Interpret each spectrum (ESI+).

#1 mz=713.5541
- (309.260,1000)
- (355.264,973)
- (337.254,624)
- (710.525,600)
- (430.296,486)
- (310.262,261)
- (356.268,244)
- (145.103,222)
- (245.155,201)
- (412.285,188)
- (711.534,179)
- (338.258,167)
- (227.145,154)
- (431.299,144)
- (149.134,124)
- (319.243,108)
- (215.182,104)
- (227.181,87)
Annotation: Ion formula probably C44H74NO6+. What was isolated is the M+1 isotope of that ion. RT 10.0 min.

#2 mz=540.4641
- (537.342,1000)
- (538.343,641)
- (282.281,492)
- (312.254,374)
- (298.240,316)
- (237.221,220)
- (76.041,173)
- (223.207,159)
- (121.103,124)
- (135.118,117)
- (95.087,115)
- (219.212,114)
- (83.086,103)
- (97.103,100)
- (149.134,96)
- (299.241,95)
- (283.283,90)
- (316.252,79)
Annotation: Small ions: 149.134 C11H17+, 135.118 C10H15+, 121.103 C9H13+, 97.103 C7H13+, 95.087 C7H11+, 83.086 C6H11+, 76.041 C2H6NO2+. Formula: undetermined. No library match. RT 10.0 min.

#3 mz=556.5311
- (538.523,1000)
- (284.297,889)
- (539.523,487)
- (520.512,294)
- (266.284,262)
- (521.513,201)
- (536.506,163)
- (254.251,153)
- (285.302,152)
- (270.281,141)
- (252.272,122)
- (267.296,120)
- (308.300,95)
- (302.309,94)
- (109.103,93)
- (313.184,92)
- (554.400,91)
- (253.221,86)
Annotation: Precursor loses H2O to 538.523, 2 H2O to 520.512. Probably Cer 34:0;O3, C34H69NO4, as [M+H]+. RT 10.1 min.

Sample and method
Organism: Homo sapiens
MS platform: maXis
Preparation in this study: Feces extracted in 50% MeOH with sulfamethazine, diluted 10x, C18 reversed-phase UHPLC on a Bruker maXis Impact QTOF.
Sample metadata: treatment: no buffer; method: C18 RP-UHPLC, Bruker maXis Impact; clinical group: HIV infection with opioid and methamphetamine addiction; extract: 50% methanol; material: feces
Project: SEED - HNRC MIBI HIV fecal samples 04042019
Tags: CMI, SEED, HIV, fecal, Human
